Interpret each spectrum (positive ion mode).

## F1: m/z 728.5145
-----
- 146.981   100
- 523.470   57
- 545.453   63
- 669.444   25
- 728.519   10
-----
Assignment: C38H76NNaO8P+; most likely C38H76NO8P as [M+Na]+. No structure assigned. Elutes at 51.2 min.
Annotated peaks: 728.519 precursor | 669.444 C35H67NaO8P+ | 523.470 C33H63O4+ | 146.981 C2H5NaO4P+

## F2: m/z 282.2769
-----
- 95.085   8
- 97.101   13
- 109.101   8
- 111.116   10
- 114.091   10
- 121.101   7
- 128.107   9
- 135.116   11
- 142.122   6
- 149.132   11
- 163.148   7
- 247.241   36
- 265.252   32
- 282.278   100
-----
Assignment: A weak lead: FA 18:1 amide, C18H35NO, [M+H]+. Elutes at 51.1 min.
Annotated peaks: 282.278 precursor | 265.252 C18H33O+ | 247.241 C18H31+ | 149.132 C11H17+ | 142.122 C8H16NO+ | 135.116 C10H15+ | 128.107 C7H14NO+ | 121.101 C9H13+ | 114.091 C6H12NO+ | 111.116 C8H15+ | 109.101 C8H13+ | 97.101 C7H13+ | 95.085 C7H11+

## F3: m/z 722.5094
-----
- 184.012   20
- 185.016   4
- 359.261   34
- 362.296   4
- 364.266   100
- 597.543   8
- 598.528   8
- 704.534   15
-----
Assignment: Composition C41H73NO7P+; not identified further. This scan alone may not settle the call. Elutes at 53.2 min.

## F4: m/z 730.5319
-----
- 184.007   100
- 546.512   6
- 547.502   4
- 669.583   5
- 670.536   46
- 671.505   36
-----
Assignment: Ion formula probably C40H77NO8P+. This scan alone may not settle the call. Elutes at 51.1 min.

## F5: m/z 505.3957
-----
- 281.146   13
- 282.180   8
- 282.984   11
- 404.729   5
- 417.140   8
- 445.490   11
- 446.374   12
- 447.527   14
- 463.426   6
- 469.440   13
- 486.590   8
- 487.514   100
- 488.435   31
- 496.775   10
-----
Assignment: Ion formula probably C30H53N2O4+. This scan alone may not settle the call. Elutes at 52.1 min.

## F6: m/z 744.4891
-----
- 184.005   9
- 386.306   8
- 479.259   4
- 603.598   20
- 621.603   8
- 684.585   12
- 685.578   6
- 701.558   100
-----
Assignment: Composition C41H72NNaO7P+; not identified further. This scan alone may not settle the call. Some main peaks are unassigned, so the spectrum may be mixed. Elutes at 53.5 min.

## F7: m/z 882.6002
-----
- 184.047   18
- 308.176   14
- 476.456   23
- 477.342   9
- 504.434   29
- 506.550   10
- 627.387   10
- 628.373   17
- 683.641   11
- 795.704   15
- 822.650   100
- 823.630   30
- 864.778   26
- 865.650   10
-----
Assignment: Ion formula probably C45H89NO13P+. This ion alone may not settle the call. Some main peaks are unassigned, so the spectrum may be mixed. Elutes at 52.7 min.

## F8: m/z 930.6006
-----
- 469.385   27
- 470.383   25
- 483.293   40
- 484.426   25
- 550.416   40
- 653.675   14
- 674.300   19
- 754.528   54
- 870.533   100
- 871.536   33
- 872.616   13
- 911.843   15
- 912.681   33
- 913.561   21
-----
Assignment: Ion formula probably C49H89NO13P+. This scan alone may not settle the call. Elutes at 52.1 min.

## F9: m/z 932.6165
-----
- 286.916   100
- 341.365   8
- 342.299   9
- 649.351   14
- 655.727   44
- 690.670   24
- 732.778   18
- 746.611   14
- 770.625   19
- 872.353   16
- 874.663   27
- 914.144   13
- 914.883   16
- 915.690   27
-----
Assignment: Ion formula probably C49H91NO13P+. This scan alone may not settle the call. Some main peaks are unassigned, so the spectrum may be mixed. Elutes at 52.8 min.

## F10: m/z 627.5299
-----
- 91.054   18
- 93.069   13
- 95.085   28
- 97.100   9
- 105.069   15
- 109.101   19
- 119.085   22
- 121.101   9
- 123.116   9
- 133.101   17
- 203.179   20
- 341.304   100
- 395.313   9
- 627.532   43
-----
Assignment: Ion formula probably C41H71O4+. Elutes at 51.2 min.
Annotated peaks: 627.532 precursor | 395.313 C24H43O4+ | 341.304 C21H41O3+ | 203.179 C15H23+ | 133.101 C10H13+ | 123.116 C9H15+ | 121.101 C9H13+ | 119.085 C9H11+ | 109.101 C8H13+ | 105.069 C8H9+ | 97.100 C7H13+ | 95.085 C7H11+ | 93.069 C7H9+ | 91.054 C7H7+

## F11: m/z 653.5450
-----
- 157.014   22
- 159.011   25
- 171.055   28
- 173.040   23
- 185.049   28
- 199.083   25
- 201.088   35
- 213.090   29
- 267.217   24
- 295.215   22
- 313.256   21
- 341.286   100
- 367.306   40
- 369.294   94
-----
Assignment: Composition C43H73O4+; not identified further. This scan alone may not settle the call. Some main peaks are unassigned, so the spectrum may be mixed. Elutes at 50.7 min.

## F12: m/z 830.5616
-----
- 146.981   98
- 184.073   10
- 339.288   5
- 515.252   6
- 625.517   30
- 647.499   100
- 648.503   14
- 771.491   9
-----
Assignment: C46H82NNaO8P+; most likely C46H82NO8P as [M+Na]+. No structure assigned. Class: Glycerophospholipids. Elutes at 53.3 min.
Annotated peaks: 771.491 C43H73NaO8P+ | 515.252 C27H41NaO6P+ | 339.288 C21H39O3+ | 146.981 C2H5NaO4P+

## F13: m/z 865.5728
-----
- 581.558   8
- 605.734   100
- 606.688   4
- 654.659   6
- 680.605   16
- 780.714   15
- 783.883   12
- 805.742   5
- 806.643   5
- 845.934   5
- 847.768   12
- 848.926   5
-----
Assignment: Ion formula probably C45H86O13P+. This ion alone may not settle the call. Some main peaks are unassigned, so the spectrum may be mixed. Elutes at 53.1 min.

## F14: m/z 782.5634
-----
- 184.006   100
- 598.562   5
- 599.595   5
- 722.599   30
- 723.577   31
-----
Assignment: Ion formula probably C44H81NO8P+. Elutes at 52.3 min.

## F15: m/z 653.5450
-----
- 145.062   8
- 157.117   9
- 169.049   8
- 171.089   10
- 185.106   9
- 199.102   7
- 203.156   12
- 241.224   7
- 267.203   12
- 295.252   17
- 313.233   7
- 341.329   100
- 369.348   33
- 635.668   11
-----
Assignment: Composition C43H73O4+; not identified further. This scan alone may not settle the call. Some main peaks are unassigned, so the spectrum may be mixed. Elutes at 52.1 min.

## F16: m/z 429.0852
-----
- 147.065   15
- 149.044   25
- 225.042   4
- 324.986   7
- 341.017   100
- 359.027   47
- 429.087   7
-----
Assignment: Likely siloxane background ion. Elutes at 50.6 min.

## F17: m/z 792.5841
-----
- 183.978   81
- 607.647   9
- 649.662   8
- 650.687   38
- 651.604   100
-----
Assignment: Likely the lipid PC 38:4 (C46H84NO8P, [M+H-H2O]+). Elutes at 53.4 min.
Annotated peaks: 651.604 C45H79O2+

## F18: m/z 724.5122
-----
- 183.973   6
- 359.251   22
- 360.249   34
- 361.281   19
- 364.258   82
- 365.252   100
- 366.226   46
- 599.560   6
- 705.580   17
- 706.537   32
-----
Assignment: Ion formula probably C41H73NO7P+. The selected precursor is its M+2 isotope peak. Elutes at 53.3 min.

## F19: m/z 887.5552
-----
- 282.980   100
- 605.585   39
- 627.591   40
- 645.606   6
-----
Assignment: Ion formula probably C45H85NaO13P+. This scan alone may not settle the call. Elutes at 53.0 min.

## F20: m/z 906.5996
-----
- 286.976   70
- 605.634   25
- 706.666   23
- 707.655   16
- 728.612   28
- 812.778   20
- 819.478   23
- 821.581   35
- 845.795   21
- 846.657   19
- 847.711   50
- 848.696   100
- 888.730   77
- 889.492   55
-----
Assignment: Ion formula probably C47H89NO13P+. This scan alone may not settle the call. Elutes at 51.6 min.

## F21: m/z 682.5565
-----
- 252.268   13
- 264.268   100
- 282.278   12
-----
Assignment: Likely the lipid HexCer 34:1;O2 (C40H77NO8, [M+H-H2O]+). Elutes at 52.4 min.
Annotated peaks: 282.278 C18H36NO+ | 264.268 C18H34N+ | 252.268 C17H34N+

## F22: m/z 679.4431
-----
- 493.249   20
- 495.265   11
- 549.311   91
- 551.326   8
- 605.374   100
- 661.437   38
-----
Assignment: Tentative formulas, best first: C42H64O5P+ (score 0.26, explains 100%). Neutral losses: H2O to 661.437. Elutes at 50.2 min.

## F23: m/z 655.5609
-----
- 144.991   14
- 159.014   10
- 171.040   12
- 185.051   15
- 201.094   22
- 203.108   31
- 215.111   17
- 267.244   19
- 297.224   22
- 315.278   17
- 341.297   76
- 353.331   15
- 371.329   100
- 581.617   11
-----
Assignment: Composition C43H75O4+; not identified further. This scan alone may not settle the call. Elutes at 52.8 min.

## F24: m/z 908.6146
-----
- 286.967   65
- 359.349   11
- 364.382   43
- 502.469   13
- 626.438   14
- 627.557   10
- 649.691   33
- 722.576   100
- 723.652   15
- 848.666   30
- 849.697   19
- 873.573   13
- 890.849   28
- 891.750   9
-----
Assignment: Ion formula probably C47H91NO13P+. This scan alone may not settle the call. Elutes at 53.5 min.

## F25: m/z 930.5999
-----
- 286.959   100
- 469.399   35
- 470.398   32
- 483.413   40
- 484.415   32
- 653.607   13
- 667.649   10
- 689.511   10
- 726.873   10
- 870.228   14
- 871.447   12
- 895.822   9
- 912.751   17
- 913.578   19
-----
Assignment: Ion formula probably C49H89NO13P+. Elutes at 50.9 min.
Annotated peaks: 913.578 C49H86O13P+ | 653.607 C41H81O5+ | 484.415 C32H54NO2+ | 470.398 C31H52NO2+

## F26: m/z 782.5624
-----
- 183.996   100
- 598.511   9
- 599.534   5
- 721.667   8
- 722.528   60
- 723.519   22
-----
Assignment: Ion formula probably C44H81NO8P+. Elutes at 53.3 min.

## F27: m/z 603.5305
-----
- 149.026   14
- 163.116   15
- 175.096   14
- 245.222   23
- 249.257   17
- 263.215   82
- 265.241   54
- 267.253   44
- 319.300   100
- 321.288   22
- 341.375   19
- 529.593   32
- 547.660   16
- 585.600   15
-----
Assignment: Ion formula probably C39H71O4+. Elutes at 50.6 min.

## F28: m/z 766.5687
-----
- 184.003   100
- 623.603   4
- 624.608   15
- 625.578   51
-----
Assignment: Likely the lipid PC 36:3 (C44H82NO8P, [M+H-H2O]+). Elutes at 53.0 min.
Annotated peaks: 625.578 C42H75NO2+•

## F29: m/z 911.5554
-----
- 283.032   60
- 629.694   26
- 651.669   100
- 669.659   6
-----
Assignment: Ion formula probably C47H85NaO13P+. This scan alone may not settle the call. Some main peaks are unassigned, so the spectrum may be mixed. Elutes at 51.6 min.

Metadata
Sample origin: Homo sapiens
Mass spectrometer: LTQ Orbitrap Velos
Sample metadata: time: 12 hours; method: lipidomics, positive mode; treatment: MERS-CoV delta35 mutant infection; material: Calu-3 2B4 cells
Data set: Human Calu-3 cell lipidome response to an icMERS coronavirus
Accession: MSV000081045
